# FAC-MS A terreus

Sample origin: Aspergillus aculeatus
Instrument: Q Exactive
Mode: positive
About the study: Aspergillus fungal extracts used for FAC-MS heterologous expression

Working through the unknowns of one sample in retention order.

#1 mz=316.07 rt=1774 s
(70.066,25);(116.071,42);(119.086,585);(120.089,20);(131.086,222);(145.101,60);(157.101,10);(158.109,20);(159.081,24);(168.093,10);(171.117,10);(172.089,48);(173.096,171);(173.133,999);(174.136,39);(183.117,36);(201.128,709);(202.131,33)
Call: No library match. Formula: undetermined.

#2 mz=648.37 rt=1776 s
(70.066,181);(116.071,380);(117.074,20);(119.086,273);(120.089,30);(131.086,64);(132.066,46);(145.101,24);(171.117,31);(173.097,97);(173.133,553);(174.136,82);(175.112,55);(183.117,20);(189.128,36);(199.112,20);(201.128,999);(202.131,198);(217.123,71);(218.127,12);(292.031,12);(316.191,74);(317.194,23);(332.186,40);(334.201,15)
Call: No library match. Formula: undetermined. Low-mass fragments fit 131.086 C10H11+, 119.086 C9H11+, 116.071 C5H10NO2+, 70.066 C4H8N+. Often a marker: 70.066 (proline immonium); isomers are possible.

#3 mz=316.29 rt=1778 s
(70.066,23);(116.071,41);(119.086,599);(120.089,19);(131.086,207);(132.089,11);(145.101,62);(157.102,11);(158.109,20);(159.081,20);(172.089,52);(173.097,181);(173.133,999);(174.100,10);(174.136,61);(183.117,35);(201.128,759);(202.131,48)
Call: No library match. Formula: undetermined.

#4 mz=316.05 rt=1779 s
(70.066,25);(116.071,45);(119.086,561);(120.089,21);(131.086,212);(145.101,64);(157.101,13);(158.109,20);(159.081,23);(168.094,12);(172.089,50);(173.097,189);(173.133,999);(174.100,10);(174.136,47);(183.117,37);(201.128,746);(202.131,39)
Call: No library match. Formula: undetermined. Low-mass fragments fit 131.086 C10H11+, 119.086 C9H11+.

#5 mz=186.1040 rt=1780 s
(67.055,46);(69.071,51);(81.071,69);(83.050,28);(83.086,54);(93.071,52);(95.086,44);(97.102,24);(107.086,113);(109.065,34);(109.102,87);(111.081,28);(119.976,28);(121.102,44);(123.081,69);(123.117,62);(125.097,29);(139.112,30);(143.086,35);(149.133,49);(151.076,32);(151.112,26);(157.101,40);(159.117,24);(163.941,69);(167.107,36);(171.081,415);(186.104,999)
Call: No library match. Formula: undetermined. Low-mass fragments fit 123.117 C9H15+, 109.102 C8H13+, 107.086 C8H11+, 93.071 C7H9+, 83.086 C6H11+, 81.071 C6H9+, 69.071 C5H9+, 67.055 C5H7+.

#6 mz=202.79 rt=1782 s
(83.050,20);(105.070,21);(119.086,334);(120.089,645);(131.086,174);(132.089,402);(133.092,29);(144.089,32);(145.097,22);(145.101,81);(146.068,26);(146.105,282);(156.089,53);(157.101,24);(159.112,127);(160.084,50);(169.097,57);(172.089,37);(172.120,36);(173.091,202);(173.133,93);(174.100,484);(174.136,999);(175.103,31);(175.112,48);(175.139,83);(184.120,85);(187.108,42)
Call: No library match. Formula: undetermined.

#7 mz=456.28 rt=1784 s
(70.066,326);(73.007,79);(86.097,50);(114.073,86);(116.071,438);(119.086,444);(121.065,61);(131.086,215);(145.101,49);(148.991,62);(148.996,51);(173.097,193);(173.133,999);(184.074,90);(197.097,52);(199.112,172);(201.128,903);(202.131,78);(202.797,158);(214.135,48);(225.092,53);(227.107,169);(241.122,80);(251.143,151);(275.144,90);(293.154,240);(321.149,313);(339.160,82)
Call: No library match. Formula: undetermined. Low-mass fragments fit 131.086 C10H11+, 121.065 C8H9O+, 119.086 C9H11+, 116.071 C5H10NO2+, 70.066 C4H8N+. Often a marker: 70.066 (proline immonium); isomers are possible.

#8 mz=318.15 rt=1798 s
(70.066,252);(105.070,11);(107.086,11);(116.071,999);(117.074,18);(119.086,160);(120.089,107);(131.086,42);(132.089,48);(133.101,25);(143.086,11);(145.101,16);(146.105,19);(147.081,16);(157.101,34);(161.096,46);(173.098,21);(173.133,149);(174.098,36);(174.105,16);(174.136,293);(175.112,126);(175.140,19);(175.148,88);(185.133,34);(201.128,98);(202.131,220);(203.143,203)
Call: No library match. Formula: undetermined. Low-mass fragments fit 119.086 C9H11+, 116.071 C5H10NO2+, 70.066 C4H8N+. Often a marker: 70.066 (proline immonium); isomers are possible.
